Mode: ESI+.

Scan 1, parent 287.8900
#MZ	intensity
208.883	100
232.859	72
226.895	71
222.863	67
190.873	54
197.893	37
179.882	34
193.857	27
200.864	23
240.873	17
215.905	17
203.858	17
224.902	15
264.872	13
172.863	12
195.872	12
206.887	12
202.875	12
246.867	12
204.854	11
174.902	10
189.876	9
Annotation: Likely inorganic or metal-containing ion. (p = 0.80). Retention 13.3 min.

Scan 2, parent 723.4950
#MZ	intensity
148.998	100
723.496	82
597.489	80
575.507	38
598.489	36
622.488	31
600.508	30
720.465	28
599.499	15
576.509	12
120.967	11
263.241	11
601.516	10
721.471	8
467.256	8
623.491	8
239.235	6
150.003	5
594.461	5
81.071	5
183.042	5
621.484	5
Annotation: Tentatively CCCCCC=CCC=CCCCCCCCC(=O)OCC(COP(=O)(O)OCC)OC(=O)CCCCCCCCCCCCCCC or a related isomer (C39H73O8P, [M+Na]+). Class: Glycerophospholipids. (p = 0.52). Retention 12.9 min.
Possible structures for C39H73O8P [M+Na]+ (probability): 1-palmitoyl-2-linoleoyl-glycero-3-phosphoethanol, CCCCCC=CCC=CCCCCCCCC(=O)OC(COC(=O)CCCCCCCCCCCCCCC)COP(=O)(O)OCC: 0.30 | CCCCCC=CCC=CCCCCCCCC(=O)OCC(COP(=O)(O)OCC)OC(=O)CCCCCCCCCCCCCCC: 0.20 | CCCCCC=CCC=CCCCCCCCC(=O)OC(COC(=O)C(C)CCCCCCCCCCCCC)COP(=O)(O)OCC: 0.04 | none of these: 0.46
Assigned peaks: 81.071 C6H9+ | 148.998 C2H7NaO4P+ | 467.256 C23H41NaO6P+ | 723.496 C39H73NaO8P+ precursor

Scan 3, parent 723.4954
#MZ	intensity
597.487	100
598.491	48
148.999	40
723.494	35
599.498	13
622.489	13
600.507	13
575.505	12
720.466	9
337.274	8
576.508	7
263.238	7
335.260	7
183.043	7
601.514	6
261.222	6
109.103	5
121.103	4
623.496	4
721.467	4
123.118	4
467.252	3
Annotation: Likely formula C41H71O8P ([M+H]+, ion C41H72O8P+). Retention 13.1 min.

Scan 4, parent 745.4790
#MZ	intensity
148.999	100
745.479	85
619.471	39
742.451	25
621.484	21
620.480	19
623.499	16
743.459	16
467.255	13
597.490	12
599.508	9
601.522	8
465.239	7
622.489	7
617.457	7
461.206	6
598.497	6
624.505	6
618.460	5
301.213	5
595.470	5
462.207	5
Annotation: Likely formula C41H71O8P ([M+Na]+, ion C41H71NaO8P+). This scan alone may not settle the call. (p = 0.89). Retention 12.8 min.
Possible structures for C41H71O8P [M+Na]+ (probability): CCC=CCC=CCC=CCCCCCCCC(=O)OC(COC(=O)CCCCCCCC=CCC=CCCCCC)COP(=O)(O)OCC: 0.30 | none of these: 0.70
Assigned peaks: 148.999 C2H7NaO4P+ | 465.239 C23H39NaO6P+ | 467.255 C23H41NaO6P+ | 745.479 C41H71NaO8P+ precursor

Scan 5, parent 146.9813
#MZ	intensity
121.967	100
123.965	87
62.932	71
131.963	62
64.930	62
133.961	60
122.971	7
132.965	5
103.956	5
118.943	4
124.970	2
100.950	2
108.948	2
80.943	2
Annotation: Likely inorganic or metal-containing ion. (p = 0.80). Retention 13.1 min.

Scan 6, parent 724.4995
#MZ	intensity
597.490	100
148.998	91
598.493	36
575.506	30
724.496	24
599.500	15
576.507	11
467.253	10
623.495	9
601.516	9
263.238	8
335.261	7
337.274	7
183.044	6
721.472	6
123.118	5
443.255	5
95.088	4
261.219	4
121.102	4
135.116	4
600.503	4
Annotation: Ion formula probably C40H70NO10+. The call may need more than this one scan. Retention 13.0 min.

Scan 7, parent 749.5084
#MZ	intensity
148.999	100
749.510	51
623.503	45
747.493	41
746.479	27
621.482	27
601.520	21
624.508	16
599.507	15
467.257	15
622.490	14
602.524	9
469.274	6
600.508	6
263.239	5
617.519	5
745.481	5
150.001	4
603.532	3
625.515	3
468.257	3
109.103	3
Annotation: Tentatively CCCCCC=CCC=CCCCCCCCC(=O)OC(COC(=O)CCCCCCCC=CCCCCCCCC)COP(=O)(O)OCC or a related isomer (C41H75O8P, [M+Na]+). Class: Glycerophospholipids. (p = 0.51). Retention 12.7 min.
Possible structures for C41H75O8P [M+Na]+ (probability): CCCCCC=CCC=CCCCCCCCC(=O)OC(COC(=O)CCCCCCCC=CCCCCCCCC)COP(=O)(O)OCC: 0.51 | CCC=CCC=CCC=CCCCCCCCCCC(=O)OC(COC(=O)CCCCCCCCCCCCCCC)COP(=O)(O)OCC: 0.08 | CCCC=CCC=CCCCCCCCC(=O)OC(COC(=O)CCCCCCCCCC=CCCCCCCCC)COP(=O)(O)OCC: 0.04 | none of these: 0.37
Assigned peaks: 148.999 C2H7NaO4P+ | 263.239 C18H31O+ | 601.520 C37H70NaO4+ | 749.510 C41H75NaO8P+ precursor

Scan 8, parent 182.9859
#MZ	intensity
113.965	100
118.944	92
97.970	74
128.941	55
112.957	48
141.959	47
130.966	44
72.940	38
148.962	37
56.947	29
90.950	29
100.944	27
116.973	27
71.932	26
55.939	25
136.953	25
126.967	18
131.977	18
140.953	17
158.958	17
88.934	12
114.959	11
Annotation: Likely inorganic or metal-containing ion. (p = 0.80). Retention 13.4 min.

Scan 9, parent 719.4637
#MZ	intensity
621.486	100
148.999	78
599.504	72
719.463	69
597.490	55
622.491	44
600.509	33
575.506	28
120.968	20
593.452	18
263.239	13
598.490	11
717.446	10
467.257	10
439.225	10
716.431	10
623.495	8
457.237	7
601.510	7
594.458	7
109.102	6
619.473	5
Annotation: Ion formula probably C39H69NaO8P+. (p = 0.80). Retention 12.8 min.
Assigned peaks: 109.102 C8H13+ | 148.999 C2H7NaO4P+ | 263.239 C18H31O+ | 597.490 C37H66NaO4+ | 599.504 C37H68NaO4+ | 719.463 C39H69NaO8P+ precursor

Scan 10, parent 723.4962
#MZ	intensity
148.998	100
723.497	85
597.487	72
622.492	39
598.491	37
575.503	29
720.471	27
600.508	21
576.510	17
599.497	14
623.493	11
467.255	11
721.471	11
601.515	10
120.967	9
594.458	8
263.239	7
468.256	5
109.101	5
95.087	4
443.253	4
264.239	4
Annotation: Tentatively CCCCCC=CCC=CCCCCCCCC(=O)OCC(COP(=O)(O)OCC)OC(=O)CCCCCCCCCCCCCCC or a related isomer (C39H73O8P, [M+Na]+). Class: Glycerophospholipids. (p = 0.52). Retention 12.8 min.
Possible structures for C39H73O8P [M+Na]+ (probability): 1-palmitoyl-2-linoleoyl-glycero-3-phosphoethanol, CCCCCC=CCC=CCCCCCCCC(=O)OC(COC(=O)CCCCCCCCCCCCCCC)COP(=O)(O)OCC: 0.30 | CCCCCC=CCC=CCCCCCCCC(=O)OCC(COP(=O)(O)OCC)OC(=O)CCCCCCCCCCCCCCC: 0.20 | CCCCCC=CCC=CCCCCCCCC(=O)OC(COC(=O)C(C)CCCCCCCCCCCCC)COP(=O)(O)OCC: 0.04 | none of these: 0.46
Assigned peaks: 95.087 C7H11+ | 109.101 C8H13+ | 148.998 C2H7NaO4P+ | 263.239 C18H31O+ | 467.255 C23H41NaO6P+ | 723.497 C39H73NaO8P+ precursor

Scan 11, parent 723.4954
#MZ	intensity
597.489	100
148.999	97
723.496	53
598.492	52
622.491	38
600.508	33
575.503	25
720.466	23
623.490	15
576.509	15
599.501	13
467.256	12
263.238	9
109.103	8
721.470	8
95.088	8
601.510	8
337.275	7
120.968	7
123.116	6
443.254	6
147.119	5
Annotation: Tentatively CCCCCC=CCC=CCCCCCCCC(=O)OCC(COP(=O)(O)OCC)OC(=O)CCCCCCCCCCCCCCC or a related isomer (C39H73O8P, [M+Na]+). Class: Glycerophospholipids. (p = 0.52). Retention 13.0 min.
Possible structures for C39H73O8P [M+Na]+ (probability): 1-palmitoyl-2-linoleoyl-glycero-3-phosphoethanol, CCCCCC=CCC=CCCCCCCCC(=O)OC(COC(=O)CCCCCCCCCCCCCCC)COP(=O)(O)OCC: 0.30 | CCCCCC=CCC=CCCCCCCCC(=O)OCC(COP(=O)(O)OCC)OC(=O)CCCCCCCCCCCCCCC: 0.20 | CCCCCC=CCC=CCCCCCCCC(=O)OC(COC(=O)C(C)CCCCCCCCCCCCC)COP(=O)(O)OCC: 0.04 | none of these: 0.46
Assigned peaks: 148.999 C2H7NaO4P+ | 467.256 C23H41NaO6P+ | 723.496 C39H73NaO8P+ precursor

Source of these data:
Source given for the study: food metagenome
Mass spectrometer: maXis
Sample metadata: material: food and beverage; method: C18 RP-UHPLC, Bruker maXis Impact Q-TOF, positive mode LC-MS/MS; extract: ethanol
Study: Global Foodomics dataset 3500
